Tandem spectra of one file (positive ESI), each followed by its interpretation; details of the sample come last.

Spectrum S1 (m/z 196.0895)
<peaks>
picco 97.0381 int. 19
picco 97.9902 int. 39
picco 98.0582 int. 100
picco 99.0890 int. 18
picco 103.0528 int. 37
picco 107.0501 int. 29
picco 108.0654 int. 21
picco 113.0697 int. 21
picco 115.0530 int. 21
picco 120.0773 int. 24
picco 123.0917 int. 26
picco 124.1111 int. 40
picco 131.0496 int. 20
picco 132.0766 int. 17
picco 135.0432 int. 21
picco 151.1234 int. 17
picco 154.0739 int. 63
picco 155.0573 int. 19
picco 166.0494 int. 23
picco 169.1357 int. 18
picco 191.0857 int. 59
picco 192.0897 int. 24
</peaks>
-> Fragments with one fitting formula: 123.0917 C7H11N2+. No confident formula. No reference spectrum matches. tR 4.0 min.

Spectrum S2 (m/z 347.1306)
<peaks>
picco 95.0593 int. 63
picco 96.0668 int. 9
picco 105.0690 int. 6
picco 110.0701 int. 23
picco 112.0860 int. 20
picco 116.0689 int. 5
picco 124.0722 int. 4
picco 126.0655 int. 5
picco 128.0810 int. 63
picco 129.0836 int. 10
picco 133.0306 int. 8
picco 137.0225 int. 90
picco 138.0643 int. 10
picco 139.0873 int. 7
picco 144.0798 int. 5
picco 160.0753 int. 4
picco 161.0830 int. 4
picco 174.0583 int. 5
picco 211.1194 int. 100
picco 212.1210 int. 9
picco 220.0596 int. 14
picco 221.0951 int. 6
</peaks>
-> Ion C16H19N4O5+, likely [M+H]+ of C16H18N4O5; structure open. Likely class: Carboxylic acids and derivatives. tR 3.7 min.
Fragment ions: 220.0596: C11H10NO4+ loss of C5H9N3O; 160.0753: C10H10NO+ loss of C6H9N3O4; 144.0798: C10H10N+; 139.0873: C7H11N2O+; 138.0643: C6H8N3O+; 137.0225: C7H5O3+; 128.0810: C5H10N3O+; 126.0655: C5H8N3O+; 116.0689: C5H10NO2+; 112.0860: C5H10N3+; 110.0701: C5H8N3+; 105.0690: C8H9+; 95.0593: C5H7N2+
Chance of each structure for C16H18N4O5 [M+H]+: CC1OC(c2cccc(O)c2O)=NC1C(=O)N(O)CCc1c[nH]cn1, p=30%; OPV, CC1ON(CCc2cnc[nH]2)C(=O)C1NC(=O)c1cccc(O)c1O, p=23%; other, p=47%

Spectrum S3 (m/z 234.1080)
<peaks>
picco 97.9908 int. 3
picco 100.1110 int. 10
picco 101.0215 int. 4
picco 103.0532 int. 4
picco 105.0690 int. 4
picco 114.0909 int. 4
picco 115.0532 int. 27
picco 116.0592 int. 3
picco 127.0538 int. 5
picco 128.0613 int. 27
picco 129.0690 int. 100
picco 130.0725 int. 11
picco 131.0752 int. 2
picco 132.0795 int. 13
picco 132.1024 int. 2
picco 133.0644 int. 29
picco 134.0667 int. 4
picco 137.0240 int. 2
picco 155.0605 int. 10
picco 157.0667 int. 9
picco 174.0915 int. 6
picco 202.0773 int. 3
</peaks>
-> Tentative composition C13H16NO3+. A better scan would help confirm this. tR 4.0 min.
Fragment ions: 174.0915: C11H12NO+ loss of C2H4O2; 133.0644: C9H9O+ loss of C4H7NO2; 132.0795: C9H10N+ loss of C4H6O3; 129.0690: C10H9+ loss of C3H7NO3; 127.0538: C10H7+ loss of C3H9NO3; 115.0532: C9H7+ loss of C4H9NO3; 105.0690: C8H9+ loss of C5H7NO3; 101.0215: C4H5O3+ loss of C9H11N

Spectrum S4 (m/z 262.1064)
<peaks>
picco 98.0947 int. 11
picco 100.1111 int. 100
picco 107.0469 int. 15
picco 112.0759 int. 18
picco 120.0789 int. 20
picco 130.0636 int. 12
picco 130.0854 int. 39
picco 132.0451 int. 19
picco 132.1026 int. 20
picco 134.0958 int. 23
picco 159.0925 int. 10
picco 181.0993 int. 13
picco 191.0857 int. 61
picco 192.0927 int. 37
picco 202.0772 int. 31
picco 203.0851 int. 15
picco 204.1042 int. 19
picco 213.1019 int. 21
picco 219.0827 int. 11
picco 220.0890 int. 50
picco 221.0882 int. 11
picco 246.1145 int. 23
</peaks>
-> Neutral losses: C5H8O4 to 130.0636. Fragments with one fitting formula: 100.1111 C6H14N+, 98.0947 C6H12N+. No confident formula. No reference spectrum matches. tR 3.6 min.

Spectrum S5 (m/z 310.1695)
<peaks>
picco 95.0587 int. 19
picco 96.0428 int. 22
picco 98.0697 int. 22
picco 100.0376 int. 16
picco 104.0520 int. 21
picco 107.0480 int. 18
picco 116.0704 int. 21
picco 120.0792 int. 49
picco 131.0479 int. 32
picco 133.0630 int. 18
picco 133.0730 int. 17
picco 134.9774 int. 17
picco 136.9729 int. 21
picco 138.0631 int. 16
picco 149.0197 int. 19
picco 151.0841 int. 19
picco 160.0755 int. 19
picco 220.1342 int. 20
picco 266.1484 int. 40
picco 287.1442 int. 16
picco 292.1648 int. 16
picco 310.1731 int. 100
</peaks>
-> Tentative composition C13H25N3NaO4+. Another ion of the same compound would help confirm this. tR 3.6 min.
Fragment ions: 310.1731: C13H25N3NaO4+ precursor; 292.1648: C13H23N3NaO3+ loss of H2O; 220.1342: C13H18NO2+ loss of H7N2NaO2; 160.0755: C10H10NO+ loss of C3H15N2NaO3; 149.0197: C6H6NaO3+ loss of C7H19N3O; 138.0631: C4H9N3NaO+ loss of C9H16O3; 133.0730: C6H10N2Na+ loss of C7H15NO4; 131.0479: C9H7O+ loss of C4H18N3NaO3; 116.0704: C5H10NO2+ loss of C8H15N2NaO2

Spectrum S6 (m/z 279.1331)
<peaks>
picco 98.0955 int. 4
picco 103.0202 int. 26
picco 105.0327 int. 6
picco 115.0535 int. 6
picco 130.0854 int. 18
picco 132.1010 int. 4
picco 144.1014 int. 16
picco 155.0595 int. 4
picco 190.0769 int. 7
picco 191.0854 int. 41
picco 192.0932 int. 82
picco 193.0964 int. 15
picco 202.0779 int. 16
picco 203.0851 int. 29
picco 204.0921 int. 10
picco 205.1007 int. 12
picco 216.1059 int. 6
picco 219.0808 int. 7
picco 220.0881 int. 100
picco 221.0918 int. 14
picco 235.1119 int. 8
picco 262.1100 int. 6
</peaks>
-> Candidate ion formulas, none certain: C11H23N2O4S+ 0.29. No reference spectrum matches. tR 3.5 min.

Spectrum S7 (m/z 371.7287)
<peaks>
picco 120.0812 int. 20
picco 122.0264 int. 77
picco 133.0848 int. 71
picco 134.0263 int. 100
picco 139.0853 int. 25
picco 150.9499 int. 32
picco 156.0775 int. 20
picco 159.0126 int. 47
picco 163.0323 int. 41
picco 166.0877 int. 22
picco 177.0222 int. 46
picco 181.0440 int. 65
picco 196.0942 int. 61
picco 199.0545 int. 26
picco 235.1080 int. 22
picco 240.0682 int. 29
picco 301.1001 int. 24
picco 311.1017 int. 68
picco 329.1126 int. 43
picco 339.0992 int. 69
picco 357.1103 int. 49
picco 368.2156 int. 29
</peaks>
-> No confident formula. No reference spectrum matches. tR 4.2 min.

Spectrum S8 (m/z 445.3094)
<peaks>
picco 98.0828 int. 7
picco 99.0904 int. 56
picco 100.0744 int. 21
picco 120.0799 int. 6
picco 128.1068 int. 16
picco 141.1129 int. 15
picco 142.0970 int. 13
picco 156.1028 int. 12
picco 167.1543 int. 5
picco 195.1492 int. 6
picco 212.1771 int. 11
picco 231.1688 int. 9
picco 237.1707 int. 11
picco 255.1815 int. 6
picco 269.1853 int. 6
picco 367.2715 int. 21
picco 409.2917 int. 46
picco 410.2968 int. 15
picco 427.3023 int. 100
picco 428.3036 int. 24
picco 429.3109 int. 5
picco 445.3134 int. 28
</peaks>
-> Neutral losses: H2O to 427.3023, 2 H2O to 409.2917. Fragments with one fitting formula: 167.1543 C10H19N2+, 156.1028 C8H14NO2+, 99.0904 C5H11N2+. No confident formula. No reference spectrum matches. tR 4.5 min.

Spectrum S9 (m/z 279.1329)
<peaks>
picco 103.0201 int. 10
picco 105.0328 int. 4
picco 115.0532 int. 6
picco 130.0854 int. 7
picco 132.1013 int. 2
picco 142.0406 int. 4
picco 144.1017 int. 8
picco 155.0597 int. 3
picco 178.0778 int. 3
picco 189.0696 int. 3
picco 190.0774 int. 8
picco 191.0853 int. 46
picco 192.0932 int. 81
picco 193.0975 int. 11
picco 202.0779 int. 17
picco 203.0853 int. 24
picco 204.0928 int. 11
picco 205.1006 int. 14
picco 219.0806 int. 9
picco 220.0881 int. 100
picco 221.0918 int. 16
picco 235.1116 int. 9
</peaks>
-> Candidate ion formulas, none certain: C19H19O2+ 0.15. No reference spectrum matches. tR 3.4 min.

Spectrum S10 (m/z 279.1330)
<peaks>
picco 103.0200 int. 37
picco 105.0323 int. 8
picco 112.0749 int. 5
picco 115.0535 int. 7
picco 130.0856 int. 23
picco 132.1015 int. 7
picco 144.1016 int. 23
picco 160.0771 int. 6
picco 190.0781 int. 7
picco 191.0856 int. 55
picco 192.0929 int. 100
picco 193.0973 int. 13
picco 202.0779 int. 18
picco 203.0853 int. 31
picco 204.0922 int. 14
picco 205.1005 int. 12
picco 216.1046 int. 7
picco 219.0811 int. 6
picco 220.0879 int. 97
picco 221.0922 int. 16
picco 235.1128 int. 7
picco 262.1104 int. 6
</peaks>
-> Candidate ion formulas, none certain: C11H23N2O4S+ 0.16. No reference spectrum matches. tR 3.6 min.

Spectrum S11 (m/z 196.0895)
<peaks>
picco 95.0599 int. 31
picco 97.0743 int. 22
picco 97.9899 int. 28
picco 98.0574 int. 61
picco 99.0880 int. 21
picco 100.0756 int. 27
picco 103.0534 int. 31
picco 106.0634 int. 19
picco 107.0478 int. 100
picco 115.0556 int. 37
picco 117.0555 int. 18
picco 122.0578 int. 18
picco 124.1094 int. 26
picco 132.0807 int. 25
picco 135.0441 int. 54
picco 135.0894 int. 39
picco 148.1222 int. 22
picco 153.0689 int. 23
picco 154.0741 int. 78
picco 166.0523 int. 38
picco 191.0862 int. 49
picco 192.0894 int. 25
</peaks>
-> No confident formula. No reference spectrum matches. tR 3.9 min.

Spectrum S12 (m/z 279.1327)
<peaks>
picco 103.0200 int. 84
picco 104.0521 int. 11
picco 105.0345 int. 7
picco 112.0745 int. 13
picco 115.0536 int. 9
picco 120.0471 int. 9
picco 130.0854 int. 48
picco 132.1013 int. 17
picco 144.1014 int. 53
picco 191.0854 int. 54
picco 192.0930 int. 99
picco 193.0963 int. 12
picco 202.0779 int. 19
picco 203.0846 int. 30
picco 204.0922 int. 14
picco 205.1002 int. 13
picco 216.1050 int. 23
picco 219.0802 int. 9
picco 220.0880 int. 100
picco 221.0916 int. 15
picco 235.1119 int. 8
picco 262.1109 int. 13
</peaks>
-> No confident formula. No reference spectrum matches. tR 3.7 min.

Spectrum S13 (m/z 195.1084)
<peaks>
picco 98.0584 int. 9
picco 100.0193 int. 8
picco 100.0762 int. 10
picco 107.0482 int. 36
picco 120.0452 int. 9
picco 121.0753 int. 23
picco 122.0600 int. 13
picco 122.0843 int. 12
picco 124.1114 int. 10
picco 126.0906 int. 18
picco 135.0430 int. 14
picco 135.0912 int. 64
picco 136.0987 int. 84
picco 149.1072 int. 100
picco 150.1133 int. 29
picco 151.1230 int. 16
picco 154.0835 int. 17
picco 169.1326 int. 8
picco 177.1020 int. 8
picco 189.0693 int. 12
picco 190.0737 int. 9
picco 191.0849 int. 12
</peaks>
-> No confident formula. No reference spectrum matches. tR 3.6 min.

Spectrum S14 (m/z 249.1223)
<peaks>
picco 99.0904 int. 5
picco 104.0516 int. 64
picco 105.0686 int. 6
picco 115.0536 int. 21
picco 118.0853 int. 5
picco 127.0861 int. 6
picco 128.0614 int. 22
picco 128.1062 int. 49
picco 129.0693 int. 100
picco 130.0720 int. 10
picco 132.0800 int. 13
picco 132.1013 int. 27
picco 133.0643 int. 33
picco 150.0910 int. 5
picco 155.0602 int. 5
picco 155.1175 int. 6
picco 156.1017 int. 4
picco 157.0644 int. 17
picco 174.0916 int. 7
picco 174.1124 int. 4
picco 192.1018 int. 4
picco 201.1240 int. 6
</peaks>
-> Fragments with one fitting formula: 118.0853 C5H12NO2+, 99.0904 C5H11N2+. No confident formula. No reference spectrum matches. tR 4.0 min.

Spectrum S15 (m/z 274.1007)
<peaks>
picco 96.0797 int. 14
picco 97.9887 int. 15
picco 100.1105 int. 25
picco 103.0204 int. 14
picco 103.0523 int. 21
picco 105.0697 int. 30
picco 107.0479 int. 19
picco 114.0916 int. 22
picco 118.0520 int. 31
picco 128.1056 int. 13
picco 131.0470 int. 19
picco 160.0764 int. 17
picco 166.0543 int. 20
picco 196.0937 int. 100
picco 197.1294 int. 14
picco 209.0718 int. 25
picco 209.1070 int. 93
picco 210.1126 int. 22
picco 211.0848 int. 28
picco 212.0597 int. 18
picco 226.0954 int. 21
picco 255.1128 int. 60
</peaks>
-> Fragments with one fitting formula: 105.0697 C8H9+, 100.1105 C6H14N+. No confident formula. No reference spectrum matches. tR 4.1 min.

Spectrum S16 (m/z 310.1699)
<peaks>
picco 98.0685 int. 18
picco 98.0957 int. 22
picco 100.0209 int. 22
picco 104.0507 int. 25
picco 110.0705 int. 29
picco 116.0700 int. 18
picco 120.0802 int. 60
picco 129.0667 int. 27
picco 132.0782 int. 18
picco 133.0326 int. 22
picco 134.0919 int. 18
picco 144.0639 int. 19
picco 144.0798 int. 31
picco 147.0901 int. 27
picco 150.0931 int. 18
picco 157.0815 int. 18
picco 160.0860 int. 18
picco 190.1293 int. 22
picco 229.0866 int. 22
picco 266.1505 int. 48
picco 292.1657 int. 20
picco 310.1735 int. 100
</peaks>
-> Fragments with one fitting formula: 116.0700 C5H10NO2+, 98.0957 C6H12N+. No confident formula. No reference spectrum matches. tR 3.7 min.

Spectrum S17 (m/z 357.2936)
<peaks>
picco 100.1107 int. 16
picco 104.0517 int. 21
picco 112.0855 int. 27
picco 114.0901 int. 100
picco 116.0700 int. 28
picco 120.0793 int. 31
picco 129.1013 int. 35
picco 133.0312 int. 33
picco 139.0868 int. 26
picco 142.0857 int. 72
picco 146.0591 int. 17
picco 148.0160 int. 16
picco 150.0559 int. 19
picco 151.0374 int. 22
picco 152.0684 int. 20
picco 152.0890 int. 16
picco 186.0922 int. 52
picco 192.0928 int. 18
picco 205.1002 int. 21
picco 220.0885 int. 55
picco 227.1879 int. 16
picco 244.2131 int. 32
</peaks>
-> Fragments with one fitting formula: 116.0700 C5H10NO2+, 100.1107 C6H14N+. No confident formula. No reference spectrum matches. tR 4.5 min.

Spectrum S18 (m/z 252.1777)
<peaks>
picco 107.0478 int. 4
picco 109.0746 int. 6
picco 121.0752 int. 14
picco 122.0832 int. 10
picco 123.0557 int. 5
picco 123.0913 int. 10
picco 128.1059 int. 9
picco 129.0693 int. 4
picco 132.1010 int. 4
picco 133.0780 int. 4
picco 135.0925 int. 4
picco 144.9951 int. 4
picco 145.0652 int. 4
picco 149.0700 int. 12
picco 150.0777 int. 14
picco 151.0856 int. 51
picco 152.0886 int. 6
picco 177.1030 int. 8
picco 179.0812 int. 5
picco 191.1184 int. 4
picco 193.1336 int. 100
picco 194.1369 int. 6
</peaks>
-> Tentative composition C12H22N5O+. A better scan would help confirm this. tR 3.8 min.
Fragment ions: 193.1336: C11H17N2O+ loss of CH5N3; 191.1184: C11H15N2O+ loss of CH7N3; 177.1030: C10H13N2O+ loss of C2H9N3; 151.0856: C8H11N2O+ loss of C4H11N3; 149.0700: C8H9N2O+ loss of C4H13N3; 128.1059: C7H14NO+ loss of C5H8N4; 123.0913: C7H11N2+ loss of C5H11N3O; 123.0557: C6H7N2O+ loss of C6H15N3; 121.0752: C7H9N2+ loss of C5H13N3O; 109.0746: C6H9N2+ loss of C6H13N3O; 107.0478: C7H7O+ loss of C5H15N5
Chance of each structure for C12H21N5O [M+H]+: CC(C)C1C(=O)C(CCCNC(=N)N)=NC=C1N, p=13%; CCC(C)c1ncc(CCCNC(=N)N)[nH]c1=O (in silico), p=5%; Arglecin, CC(C)Cc1ncc(CCCNC(=N)N)[nH]c1=O, p=4%; other, p=78%

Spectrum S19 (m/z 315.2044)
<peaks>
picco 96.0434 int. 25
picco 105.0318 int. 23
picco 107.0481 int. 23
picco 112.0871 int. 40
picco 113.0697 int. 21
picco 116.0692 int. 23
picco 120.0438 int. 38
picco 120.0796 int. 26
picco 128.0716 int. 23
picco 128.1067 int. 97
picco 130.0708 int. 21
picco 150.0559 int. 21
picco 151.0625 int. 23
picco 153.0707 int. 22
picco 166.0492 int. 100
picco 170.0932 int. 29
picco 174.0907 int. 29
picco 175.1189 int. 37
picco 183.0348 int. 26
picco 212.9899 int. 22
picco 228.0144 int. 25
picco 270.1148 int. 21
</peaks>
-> Fragments with one fitting formula: 128.0716 C6H10NO2+, 116.0692 C5H10NO2+. No confident formula. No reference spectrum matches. tR 4.1 min.

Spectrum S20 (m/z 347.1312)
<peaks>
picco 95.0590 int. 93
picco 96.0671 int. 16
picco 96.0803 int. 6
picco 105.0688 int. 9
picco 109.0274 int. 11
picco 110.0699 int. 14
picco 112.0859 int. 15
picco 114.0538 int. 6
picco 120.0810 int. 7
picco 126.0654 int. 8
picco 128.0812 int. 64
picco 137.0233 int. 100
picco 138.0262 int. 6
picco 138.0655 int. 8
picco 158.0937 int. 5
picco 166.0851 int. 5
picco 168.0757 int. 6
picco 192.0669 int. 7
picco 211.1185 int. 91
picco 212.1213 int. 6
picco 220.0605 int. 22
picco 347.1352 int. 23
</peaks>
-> Ion C16H19N4O5+, likely [M+H]+ of C16H18N4O5; structure open. tR 3.7 min.
Fragment ions: 347.1352: C16H19N4O5+ precursor; 220.0605: C11H10NO4+ loss of C5H9N3O; 211.1185: C9H15N4O2+ loss of C7H4O3; 168.0757: C7H10N3O2+ loss of C9H9NO3; 166.0851: C9H12NO2+ loss of C7H7N3O3; 138.0655: C6H8N3O+; 137.0233: C7H5O3+; 128.0812: C5H10N3O+; 126.0654: C5H8N3O+; 120.0810: C8H10N+; 114.0538: C5H8NO2+; 112.0859: C5H10N3+; 110.0699: C5H8N3+; 109.0274: C6H5O2+; 105.0688: C8H9+; 96.0803: C6H10N+; 95.0590: C5H7N2+
Chance of each structure for C16H18N4O5 [M+H]+: CC1OC(c2cccc(O)c2O)=NC1C(=O)N(O)CCc1c[nH]cn1, p=30%; OPV, CC1ON(CCc2cnc[nH]2)C(=O)C1NC(=O)c1cccc(O)c1O, p=23%; other, p=47%

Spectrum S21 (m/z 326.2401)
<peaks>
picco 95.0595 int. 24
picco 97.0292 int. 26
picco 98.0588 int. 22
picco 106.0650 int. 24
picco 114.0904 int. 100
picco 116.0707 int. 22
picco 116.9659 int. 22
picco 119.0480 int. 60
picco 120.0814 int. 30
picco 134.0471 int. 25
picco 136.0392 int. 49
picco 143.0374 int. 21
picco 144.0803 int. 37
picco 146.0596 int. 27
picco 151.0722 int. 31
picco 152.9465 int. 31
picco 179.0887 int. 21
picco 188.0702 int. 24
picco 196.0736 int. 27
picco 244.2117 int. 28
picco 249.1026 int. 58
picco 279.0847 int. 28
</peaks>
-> Fragments with one fitting formula: 116.0707 C5H10NO2+, 106.0650 C7H8N+. No confident formula. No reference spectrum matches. tR 4.4 min.

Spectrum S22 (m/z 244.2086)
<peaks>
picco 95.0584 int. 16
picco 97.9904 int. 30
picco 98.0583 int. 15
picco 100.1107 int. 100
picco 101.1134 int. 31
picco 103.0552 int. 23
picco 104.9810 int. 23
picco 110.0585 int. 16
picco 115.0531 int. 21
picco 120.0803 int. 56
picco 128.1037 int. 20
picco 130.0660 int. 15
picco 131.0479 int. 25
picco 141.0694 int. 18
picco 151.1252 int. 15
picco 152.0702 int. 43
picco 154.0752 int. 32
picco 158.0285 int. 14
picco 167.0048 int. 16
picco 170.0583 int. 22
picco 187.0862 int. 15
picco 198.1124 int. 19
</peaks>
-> Fragments with one fitting formula: 100.1107 C6H14N+. No confident formula. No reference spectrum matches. tR 4.5 min.

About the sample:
Organism or sample type: Photorhabdus or Xenorhabdus
Instrument: impact
Study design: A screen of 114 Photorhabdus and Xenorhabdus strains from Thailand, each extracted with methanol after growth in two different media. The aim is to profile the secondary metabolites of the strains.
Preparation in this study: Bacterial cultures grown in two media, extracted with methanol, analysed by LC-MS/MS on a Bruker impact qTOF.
Method: Bruker impact qTOF LC-MS/MS
Extract: methanol
Material: bacterial culture extract
Title: PhotoXeno Thai screen
Accession: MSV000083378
